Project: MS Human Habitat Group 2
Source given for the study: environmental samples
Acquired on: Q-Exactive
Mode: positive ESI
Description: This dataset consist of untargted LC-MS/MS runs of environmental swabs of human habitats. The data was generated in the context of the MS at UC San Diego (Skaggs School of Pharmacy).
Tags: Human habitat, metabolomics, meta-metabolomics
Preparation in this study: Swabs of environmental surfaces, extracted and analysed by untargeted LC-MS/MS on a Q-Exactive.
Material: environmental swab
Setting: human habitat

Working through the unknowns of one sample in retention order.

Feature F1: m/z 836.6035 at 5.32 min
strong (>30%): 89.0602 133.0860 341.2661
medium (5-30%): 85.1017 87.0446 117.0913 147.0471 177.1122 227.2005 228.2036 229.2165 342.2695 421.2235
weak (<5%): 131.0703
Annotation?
Small ions: 117.0913 C6H13O2+, 89.0602 C4H9O2+, 87.0446 C4H7O2+, 85.1017 C6H13+. Commonly read as 89.0602 (polyethylene glycol unit), though other structures fit.

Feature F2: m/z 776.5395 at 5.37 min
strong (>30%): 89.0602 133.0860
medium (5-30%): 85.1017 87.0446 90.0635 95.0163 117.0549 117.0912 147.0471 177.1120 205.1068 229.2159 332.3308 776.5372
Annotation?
Small ions: 117.0912 C6H13O2+, 117.0549 C5H9O3+, 89.0602 C4H9O2+, 87.0446 C4H7O2+, 85.1017 C6H13+. Commonly read as 89.0602 (polyethylene glycol unit), though other structures fit.

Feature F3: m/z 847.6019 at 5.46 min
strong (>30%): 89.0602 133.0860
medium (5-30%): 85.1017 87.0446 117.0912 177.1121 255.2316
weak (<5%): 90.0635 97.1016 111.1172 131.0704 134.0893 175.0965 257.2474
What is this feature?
Tentative composition C42H87O16+. Confidence 0.83.
Assigned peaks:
  m/z 255.2316 C16H31O2+
  m/z 131.0704 C6H11O3+
  m/z 117.0912 C6H13O2+
  m/z 89.0602 C4H9O2+
  m/z 87.0446 C4H7O2+
  m/z 85.1017 C6H13+

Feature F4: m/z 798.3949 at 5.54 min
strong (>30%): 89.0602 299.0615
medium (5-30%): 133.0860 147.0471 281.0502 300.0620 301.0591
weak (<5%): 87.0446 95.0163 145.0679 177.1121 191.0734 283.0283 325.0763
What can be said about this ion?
Likely siloxane background ion. Confidence 0.95.

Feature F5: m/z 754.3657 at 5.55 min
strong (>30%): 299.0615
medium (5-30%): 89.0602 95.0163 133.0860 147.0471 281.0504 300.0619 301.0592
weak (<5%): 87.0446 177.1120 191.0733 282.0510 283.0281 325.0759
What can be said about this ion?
Likely siloxane background ion. Confidence 0.95.

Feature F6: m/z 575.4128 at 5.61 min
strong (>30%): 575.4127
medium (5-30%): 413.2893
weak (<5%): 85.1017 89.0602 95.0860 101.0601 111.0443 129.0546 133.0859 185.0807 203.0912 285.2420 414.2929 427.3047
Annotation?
Likely formula C29H60O9 ([M+Na]+, ion C29H60NaO9+). Another ion of the same compound would help confirm this. Confidence 0.83.
Assigned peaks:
  m/z 575.4127 C29H60NaO9+ (precursor)
  m/z 427.3047 C22H44NaO6+
  m/z 413.2893 C21H42NaO6+
  m/z 285.2420 C17H33O3+
  m/z 203.0912 C9H15O5+
  m/z 185.0807 C9H13O4+
  m/z 129.0546 C6H9O3+
  m/z 111.0443 C6H7O2+
  m/z 101.0601 C5H9O2+
  m/z 95.0860 C7H11+
  m/z 89.0602 C4H9O2+
  m/z 85.1017 C6H13+

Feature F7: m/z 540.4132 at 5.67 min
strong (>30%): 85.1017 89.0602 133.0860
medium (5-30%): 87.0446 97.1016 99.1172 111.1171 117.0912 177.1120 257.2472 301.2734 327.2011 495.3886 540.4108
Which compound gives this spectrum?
Small ions: 117.0912 C6H13O2+, 111.1171 C8H15+, 99.1172 C7H15+, 97.1016 C7H13+, 89.0602 C4H9O2+, 87.0446 C4H7O2+, 85.1017 C6H13+. Commonly read as 89.0602 (polyethylene glycol unit), though other structures fit.

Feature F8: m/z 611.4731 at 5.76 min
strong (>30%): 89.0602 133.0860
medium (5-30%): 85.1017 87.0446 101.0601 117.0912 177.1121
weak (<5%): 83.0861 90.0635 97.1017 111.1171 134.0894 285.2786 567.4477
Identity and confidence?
Likely formula C32H66O10 ([M+H]+, ion C32H67O10+). Confidence 0.90.
Assigned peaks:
  m/z 117.0912 C6H13O2+
  m/z 101.0601 C5H9O2+
  m/z 97.1017 C7H13+
  m/z 89.0602 C4H9O2+
  m/z 87.0446 C4H7O2+
  m/z 85.1017 C6H13+
Structure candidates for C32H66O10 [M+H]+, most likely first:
  CCCCCCCCCCCCCCOCCOCCOCCOCCOCCOCCOCCOCCOCCO 28%
  not listed 72%

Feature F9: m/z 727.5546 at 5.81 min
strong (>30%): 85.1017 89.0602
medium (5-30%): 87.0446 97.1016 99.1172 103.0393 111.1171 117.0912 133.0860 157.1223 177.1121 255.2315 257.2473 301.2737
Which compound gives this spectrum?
Likely formula C38H78O12 ([M+H]+, ion C38H79O12+). Confidence 0.91.
Assigned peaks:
  m/z 301.2737 C18H37O3+
  m/z 257.2473 C16H33O2+
  m/z 255.2315 C16H31O2+
  m/z 157.1223 C9H17O2+
  m/z 117.0912 C6H13O2+
  m/z 111.1171 C8H15+
  m/z 103.0393 C4H7O3+
  m/z 99.1172 C7H15+
  m/z 97.1016 C7H13+
  m/z 89.0602 C4H9O2+
  m/z 87.0446 C4H7O2+
  m/z 85.1017 C6H13+
Structure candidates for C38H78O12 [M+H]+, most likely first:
  CCCCCCCCCCCCOCCOCCOCCOCCOCCOCCOCCOCCOCCOCCOCCOCCCC 6%
  CCCCCCCCCCCCOCCOCCOCCOCC(C)OCC(C)OCC(C)OCC(C)OCCOCCOCCOCCO (in silico) 4%
  CCCCCCCCCCCCOCCOCC(C)OCC(C)OCC(C)OCC(C)OCCOCCOCCOCCOCCOCCO (in silico) 3%
  CCCCCCCCCCCCOCCOCCOCC(C)OCC(C)OCC(C)OCC(C)OCCOCCOCCOCCOCCO (in silico) 3%
  not listed 84%

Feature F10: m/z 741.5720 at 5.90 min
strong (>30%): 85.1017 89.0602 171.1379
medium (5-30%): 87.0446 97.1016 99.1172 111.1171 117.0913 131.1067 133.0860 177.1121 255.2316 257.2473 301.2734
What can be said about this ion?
Likely formula C39H80O12 ([M+H]+, ion C39H81O12+). Confidence 0.86.
Assigned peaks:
  m/z 301.2734 C18H37O3+
  m/z 257.2473 C16H33O2+
  m/z 255.2316 C16H31O2+
  m/z 171.1379 C10H19O2+
  m/z 131.1067 C7H15O2+
  m/z 117.0913 C6H13O2+
  m/z 111.1171 C8H15+
  m/z 99.1172 C7H15+
  m/z 97.1016 C7H13+
  m/z 89.0602 C4H9O2+
  m/z 87.0446 C4H7O2+
  m/z 85.1017 C6H13+
Structure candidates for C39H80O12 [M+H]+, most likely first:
  CCCCCCCCCCCCOCCOCCOCCOCCOCCOCCOCCOCCOCCOCCOCCOCC(C)CC 15%
  CCCCCCCCCCCCOCCOCCOCCOCCOCCOCCOCCOCCOCCOCCOCCOCCCCC 12%
  CCCCCCCCCCCCOCC(C)OCC(C)OCC(C)OCC(C)OCC(C)OCCOCCOCCOCCOCCOCCO 5%
  not listed 68%

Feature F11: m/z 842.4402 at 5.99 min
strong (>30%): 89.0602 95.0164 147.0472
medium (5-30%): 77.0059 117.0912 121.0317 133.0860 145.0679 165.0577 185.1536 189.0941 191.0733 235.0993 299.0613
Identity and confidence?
Small ions: 117.0912 C6H13O2+, 89.0602 C4H9O2+. Commonly read as 89.0602 (polyethylene glycol unit), though other structures fit.

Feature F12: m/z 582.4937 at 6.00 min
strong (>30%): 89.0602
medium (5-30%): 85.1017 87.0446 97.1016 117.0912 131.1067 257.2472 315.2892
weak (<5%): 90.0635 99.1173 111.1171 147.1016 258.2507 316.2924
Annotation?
[M+NH4]+ of C31H64O8; a weak lead is CCCCCCCCCCCCCCOCC(C)OCC(C)OCC(C)OCCOCCOCCOCCO or something close to it. Class: Organooxygen compounds. Confidence 0.50.
Assigned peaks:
  m/z 315.2892 C19H39O3+
  m/z 257.2472 C16H33O2+
  m/z 147.1016 C7H15O3+
  m/z 131.1067 C7H15O2+
  m/z 117.0912 C6H13O2+
  m/z 97.1016 C7H13+
  m/z 87.0446 C4H7O2+
  m/z 85.1017 C6H13+

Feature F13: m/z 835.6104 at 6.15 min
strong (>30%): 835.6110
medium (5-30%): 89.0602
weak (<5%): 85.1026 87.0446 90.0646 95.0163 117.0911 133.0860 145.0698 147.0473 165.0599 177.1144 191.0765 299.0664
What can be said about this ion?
Likely formula C43H88O13 ([M+Na]+, ion C43H88NaO13+). Class: Organooxygen compounds. Another ion of the same compound would help confirm this. Confidence 0.88.
Assigned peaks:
  m/z 835.6110 C43H88NaO13+ (precursor)
  m/z 117.0911 C6H13O2+
  m/z 89.0602 C4H9O2+
  m/z 87.0446 C4H7O2+

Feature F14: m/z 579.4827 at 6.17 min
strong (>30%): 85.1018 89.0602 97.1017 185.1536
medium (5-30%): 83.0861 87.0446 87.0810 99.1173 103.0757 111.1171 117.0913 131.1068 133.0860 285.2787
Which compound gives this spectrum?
[M+H]+ of C32H66O8; a weak lead is CCCCCCCCCCCCCCOCC(C)OCC(C)OCC(C)OCC(C)OCCOCCOCCO or something close to it. Confidence 0.51.
Assigned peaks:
  m/z 285.2787 C18H37O2+
  m/z 185.1536 C11H21O2+
  m/z 131.1068 C7H15O2+
  m/z 117.0913 C6H13O2+
  m/z 111.1171 C8H15+
  m/z 103.0757 C5H11O2+
  m/z 99.1173 C7H15+
  m/z 97.1017 C7H13+
  m/z 87.0810 C5H11O+
  m/z 87.0446 C4H7O2+
  m/z 85.1018 C6H13+
  m/z 83.0861 C6H11+
Structure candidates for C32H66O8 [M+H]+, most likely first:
  CCCCCCCCCCCCCCOCC(C)OCC(C)OCC(C)OCC(C)OCCOCCOCCO 38%
  CCCCCCCCCCCCCOCC(C)OCC(C)OCC(C)OCC(C)OCC(C)OCCOCCO 8%
  not listed 54%

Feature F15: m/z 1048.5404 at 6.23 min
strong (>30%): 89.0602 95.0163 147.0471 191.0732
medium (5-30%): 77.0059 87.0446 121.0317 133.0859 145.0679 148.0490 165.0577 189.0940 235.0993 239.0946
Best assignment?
Small ions: 89.0602 C4H9O2+, 87.0446 C4H7O2+. Commonly read as 89.0602 (polyethylene glycol unit), though other structures fit.

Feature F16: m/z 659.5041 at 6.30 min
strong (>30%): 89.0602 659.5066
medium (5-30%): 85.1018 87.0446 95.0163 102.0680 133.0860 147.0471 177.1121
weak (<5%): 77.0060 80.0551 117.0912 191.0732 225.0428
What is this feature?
Tentative composition C35H72NaO9+. Another ion of the same compound would help confirm this. Confidence 0.76.
Assigned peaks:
  m/z 659.5066 C35H72NaO9+ (precursor)
  m/z 117.0912 C6H13O2+
  m/z 87.0446 C4H7O2+
  m/z 85.1018 C6H13+

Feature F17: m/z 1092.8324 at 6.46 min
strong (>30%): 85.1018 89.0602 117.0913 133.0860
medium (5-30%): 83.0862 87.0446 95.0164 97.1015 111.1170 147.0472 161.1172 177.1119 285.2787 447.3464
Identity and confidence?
Small ions: 161.1172 C8H17O3+, 117.0913 C6H13O2+, 111.1170 C8H15+, 97.1015 C7H13+, 89.0602 C4H9O2+, 87.0446 C4H7O2+, 85.1018 C6H13+, 83.0862 C6H11+. Commonly read as 89.0602 (polyethylene glycol unit), though other structures fit.

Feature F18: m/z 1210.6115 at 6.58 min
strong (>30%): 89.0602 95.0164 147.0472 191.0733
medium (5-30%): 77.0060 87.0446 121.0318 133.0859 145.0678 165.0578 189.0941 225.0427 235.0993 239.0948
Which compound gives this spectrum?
Small ions: 89.0602 C4H9O2+, 87.0446 C4H7O2+. Commonly read as 89.0602 (polyethylene glycol unit), though other structures fit.

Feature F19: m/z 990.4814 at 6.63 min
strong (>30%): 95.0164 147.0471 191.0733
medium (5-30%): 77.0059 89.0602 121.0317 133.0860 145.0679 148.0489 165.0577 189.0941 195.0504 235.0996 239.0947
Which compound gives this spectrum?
Small ions: 89.0602 C4H9O2+. Commonly read as 89.0602 (polyethylene glycol unit), though other structures fit.

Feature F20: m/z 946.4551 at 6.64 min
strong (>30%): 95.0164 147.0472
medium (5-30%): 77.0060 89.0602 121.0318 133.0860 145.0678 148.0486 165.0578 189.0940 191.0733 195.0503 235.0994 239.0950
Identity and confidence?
Small ions: 89.0602 C4H9O2+. Commonly read as 89.0602 (polyethylene glycol unit), though other structures fit.

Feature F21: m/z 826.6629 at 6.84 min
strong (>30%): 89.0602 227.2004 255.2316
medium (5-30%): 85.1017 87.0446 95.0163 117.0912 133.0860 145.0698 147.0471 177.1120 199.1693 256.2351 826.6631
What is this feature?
Small ions: 117.0912 C6H13O2+, 89.0602 C4H9O2+, 87.0446 C4H7O2+, 85.1017 C6H13+. Commonly read as 89.0602 (polyethylene glycol unit), though other structures fit.

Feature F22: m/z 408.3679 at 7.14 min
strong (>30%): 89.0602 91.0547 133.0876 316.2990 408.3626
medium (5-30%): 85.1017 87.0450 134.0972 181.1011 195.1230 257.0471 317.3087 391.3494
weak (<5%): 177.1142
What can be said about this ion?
Small ions: 134.0972 C9H12N+, 91.0547 C7H7+, 89.0602 C4H9O2+, 85.1017 C6H13+. Commonly read as 91.0547 (benzyl or tropylium), 89.0602 (polyethylene glycol unit), though other structures fit.

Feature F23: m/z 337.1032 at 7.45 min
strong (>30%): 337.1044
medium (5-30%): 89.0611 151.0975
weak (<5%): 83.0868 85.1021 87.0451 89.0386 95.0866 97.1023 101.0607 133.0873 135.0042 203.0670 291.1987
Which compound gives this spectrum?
Tentative composition C18H18NaO5+. A better scan would help confirm this.

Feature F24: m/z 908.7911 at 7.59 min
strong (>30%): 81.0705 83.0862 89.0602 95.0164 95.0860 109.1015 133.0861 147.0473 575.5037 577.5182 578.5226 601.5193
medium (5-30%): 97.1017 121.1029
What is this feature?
Tentative composition C55H106NO8+.

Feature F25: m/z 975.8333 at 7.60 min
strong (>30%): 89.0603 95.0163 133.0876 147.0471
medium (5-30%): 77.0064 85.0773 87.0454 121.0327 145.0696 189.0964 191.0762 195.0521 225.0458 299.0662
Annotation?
Tentative composition C59H111N2O8+. Another ion of the same compound would help confirm this. Much of the strong signal is not assigned to this ion.

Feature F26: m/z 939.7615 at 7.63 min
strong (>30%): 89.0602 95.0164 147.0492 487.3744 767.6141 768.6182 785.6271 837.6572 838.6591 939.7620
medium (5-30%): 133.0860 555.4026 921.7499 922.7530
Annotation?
Likely formula C57H104O8 ([M+Na]+, ion C57H104NaO8+). A better scan would help confirm this. Confidence 0.75.
Assigned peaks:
  m/z 939.7620 C57H104NaO8+ (precursor)
  m/z 921.7499 C57H102NaO7+
  m/z 837.6572 C51H90NaO7+
  m/z 767.6141 C47H84NaO6+
  m/z 555.4026 C33H56NaO5+
  m/z 487.3744 C29H52NaO4+

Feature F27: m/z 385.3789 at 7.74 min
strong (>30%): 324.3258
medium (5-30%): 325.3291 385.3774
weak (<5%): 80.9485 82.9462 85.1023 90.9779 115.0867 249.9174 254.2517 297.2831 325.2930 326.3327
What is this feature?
Likely formula C23H48N2O2 ([M+H]+, ion C23H49N2O2+). Confidence 0.72.
Assigned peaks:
  m/z 385.3774 C23H49N2O2+ (precursor)
  m/z 324.3258 C21H42NO+
Structure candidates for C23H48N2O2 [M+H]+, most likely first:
  N,N-dimethyl-3-(octadecanoylamino)propan-1-amine oxide, CCCCCCCCCCCCCCCCCC(=O)NCCC[N+](C)(C)[O-] 49%
  not listed 51%

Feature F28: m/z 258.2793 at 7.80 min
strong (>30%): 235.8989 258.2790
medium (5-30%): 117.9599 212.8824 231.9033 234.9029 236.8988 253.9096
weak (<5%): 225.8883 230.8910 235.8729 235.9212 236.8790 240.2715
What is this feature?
Likely inorganic or metal-containing ion. Confidence 0.80.

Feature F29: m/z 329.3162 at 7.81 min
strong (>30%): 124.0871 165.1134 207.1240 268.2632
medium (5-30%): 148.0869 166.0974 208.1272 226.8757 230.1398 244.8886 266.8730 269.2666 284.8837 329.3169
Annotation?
Small ions: 124.0871 C6H10N3+.

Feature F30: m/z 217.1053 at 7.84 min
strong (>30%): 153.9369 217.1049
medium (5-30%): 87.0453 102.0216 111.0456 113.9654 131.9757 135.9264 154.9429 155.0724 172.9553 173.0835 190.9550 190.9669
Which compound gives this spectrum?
Tentative composition C9H14N4NaO+. The call may need more than this one scan.

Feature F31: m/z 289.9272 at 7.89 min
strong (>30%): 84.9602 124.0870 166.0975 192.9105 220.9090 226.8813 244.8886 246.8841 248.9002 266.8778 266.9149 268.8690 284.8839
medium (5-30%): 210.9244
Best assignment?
Likely inorganic or metal-containing ion. Confidence 0.80.
